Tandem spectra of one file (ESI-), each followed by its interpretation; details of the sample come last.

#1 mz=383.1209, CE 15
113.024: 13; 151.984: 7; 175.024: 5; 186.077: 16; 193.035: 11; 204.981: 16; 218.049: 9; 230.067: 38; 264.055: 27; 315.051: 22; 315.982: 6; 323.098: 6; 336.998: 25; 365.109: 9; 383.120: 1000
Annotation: Best ion formula, uncertain: C13H18F3N4O6-. This ion alone may not settle the call. Estimated probability 0.72.
Annotated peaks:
  383.120 C13H18F3N4O6- (precursor)
  365.109 C13H16F3N4O5- (H2O lost)
  323.098 C11H14F3N4O4- (C2H4O2 lost)
  230.067 C9H12NO6-
  218.049 C5H10F2NO6-
  193.035 C5H4F3N4O-
  113.024 C5H5O3-

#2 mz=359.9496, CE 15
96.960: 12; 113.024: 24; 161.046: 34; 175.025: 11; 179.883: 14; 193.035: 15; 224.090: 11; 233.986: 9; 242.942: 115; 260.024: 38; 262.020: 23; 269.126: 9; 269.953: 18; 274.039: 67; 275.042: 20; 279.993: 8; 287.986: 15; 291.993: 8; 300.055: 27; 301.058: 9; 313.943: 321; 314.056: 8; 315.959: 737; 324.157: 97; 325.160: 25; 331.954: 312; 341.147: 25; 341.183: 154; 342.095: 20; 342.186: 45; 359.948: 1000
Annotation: Reads as inorganic or metal-containing ion. Estimated probability 0.80.

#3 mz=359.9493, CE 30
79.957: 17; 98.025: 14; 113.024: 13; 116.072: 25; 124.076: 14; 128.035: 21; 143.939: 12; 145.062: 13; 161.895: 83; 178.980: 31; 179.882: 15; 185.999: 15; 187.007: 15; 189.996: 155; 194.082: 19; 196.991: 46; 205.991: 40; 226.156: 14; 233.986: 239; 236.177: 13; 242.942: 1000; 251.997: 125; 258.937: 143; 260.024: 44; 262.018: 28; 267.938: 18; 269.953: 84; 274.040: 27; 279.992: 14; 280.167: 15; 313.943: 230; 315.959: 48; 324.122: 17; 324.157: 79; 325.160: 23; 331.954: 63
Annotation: Reads as inorganic or metal-containing ion. A better scan would help confirm this. Estimated probability 0.78.

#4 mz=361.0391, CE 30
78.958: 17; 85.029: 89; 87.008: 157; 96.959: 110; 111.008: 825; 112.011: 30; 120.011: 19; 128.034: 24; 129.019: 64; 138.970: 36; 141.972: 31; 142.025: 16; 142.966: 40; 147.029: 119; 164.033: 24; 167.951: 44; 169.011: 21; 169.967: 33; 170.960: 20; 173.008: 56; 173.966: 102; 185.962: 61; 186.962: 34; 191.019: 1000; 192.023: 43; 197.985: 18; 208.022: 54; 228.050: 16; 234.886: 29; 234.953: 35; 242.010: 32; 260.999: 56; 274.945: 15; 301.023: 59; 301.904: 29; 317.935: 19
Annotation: Fragments with one fitting formula: 87.008 C3H3O3-. Formula candidates: C12H14ClN4O5S- (score 0.08, explains 93%).

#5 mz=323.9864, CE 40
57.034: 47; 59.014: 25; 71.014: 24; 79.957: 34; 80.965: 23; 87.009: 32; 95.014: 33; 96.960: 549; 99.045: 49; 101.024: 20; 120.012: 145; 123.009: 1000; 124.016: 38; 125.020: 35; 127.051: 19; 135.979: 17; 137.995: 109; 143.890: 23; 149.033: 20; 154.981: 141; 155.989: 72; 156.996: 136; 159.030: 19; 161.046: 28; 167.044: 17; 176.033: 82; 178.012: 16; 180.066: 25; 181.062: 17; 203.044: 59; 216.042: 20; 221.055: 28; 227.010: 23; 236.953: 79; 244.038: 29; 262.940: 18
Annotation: Formula candidates: C9H10NO8S2- (score 0.12, explains 91%).

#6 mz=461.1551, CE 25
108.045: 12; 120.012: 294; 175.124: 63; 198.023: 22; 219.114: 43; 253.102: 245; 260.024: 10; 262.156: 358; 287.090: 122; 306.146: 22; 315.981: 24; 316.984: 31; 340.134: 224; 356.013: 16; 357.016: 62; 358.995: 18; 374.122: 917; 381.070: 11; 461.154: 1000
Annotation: Formula candidates: C26H25N2O4S- (score 0.15, explains 87%).

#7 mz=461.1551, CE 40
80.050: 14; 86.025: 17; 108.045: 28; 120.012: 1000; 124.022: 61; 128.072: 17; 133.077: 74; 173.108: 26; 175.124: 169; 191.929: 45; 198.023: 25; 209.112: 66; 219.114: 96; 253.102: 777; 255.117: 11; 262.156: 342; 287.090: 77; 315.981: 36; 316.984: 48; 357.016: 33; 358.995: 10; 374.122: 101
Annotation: Fragments with one fitting formula: 133.077 C8H9N2-. Formula candidates: C26H25N2O4S- (score 0.11, explains 90%).

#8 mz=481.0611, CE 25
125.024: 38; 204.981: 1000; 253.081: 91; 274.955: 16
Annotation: Reads as inorganic or metal-containing ion. A better scan would help confirm this. Estimated probability 0.78.

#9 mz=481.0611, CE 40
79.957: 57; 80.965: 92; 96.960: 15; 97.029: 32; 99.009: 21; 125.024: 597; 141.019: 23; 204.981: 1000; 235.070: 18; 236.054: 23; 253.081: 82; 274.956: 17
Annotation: Reads as inorganic or metal-containing ion. Estimated probability 0.80.

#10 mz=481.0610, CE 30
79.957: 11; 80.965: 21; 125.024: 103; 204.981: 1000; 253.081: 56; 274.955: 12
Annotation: Reads as inorganic or metal-containing ion. Estimated probability 0.80.

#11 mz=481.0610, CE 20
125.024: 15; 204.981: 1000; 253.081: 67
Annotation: Reads as inorganic or metal-containing ion. A better scan would help confirm this. Estimated probability 0.78.

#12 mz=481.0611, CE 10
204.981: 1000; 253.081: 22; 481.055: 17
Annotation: Reads as inorganic or metal-containing ion. A better scan would help confirm this. Estimated probability 0.78.

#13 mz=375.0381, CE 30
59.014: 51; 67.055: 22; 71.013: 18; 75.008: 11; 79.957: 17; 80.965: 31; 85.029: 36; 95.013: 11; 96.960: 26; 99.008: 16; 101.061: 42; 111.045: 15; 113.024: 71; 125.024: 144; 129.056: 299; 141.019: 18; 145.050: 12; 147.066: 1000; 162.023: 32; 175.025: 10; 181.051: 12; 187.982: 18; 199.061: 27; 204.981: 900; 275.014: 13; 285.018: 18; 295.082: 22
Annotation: Fragments with one fitting formula: 113.024 C5H5O3-, 59.014 C2H3O2-. Formula candidates: C13H10F3N4O4S- (score 0.14, explains 100%).

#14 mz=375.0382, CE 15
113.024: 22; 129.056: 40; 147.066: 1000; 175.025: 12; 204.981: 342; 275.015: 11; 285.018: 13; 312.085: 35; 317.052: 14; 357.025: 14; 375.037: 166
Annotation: Formula candidates: C13H10F3N4O4S- (score 0.24, explains 93%).

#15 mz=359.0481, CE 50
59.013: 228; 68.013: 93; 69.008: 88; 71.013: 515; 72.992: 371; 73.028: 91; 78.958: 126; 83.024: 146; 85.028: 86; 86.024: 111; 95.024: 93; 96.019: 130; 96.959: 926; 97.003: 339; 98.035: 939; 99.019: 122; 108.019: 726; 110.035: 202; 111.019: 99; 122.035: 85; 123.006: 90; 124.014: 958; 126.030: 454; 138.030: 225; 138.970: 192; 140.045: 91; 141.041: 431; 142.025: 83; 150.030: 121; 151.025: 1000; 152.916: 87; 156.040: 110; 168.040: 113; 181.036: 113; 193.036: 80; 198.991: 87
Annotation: Fragments with one fitting formula: 168.040 C6H6N3O3-, 140.045 C5H6N3O2-, 138.030 C5H4N3O2-, 111.019 C4H3N2O2-, 110.035 C4H4N3O-, 108.019 C4H2N3O-, 99.019 C3H3N2O2-, 98.035 C3H4N3O-, 96.019 C3H2N3O-, 86.024 C3H4NO2-, 83.024 C3H3N2O-, 73.028 C3H5O2-, 72.992 C2HO3-, 71.013 C3H3O2-, 68.013 C3H2NO-, 59.013 C2H3O2-.

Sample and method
Source given for the study: Homo sapiens
Data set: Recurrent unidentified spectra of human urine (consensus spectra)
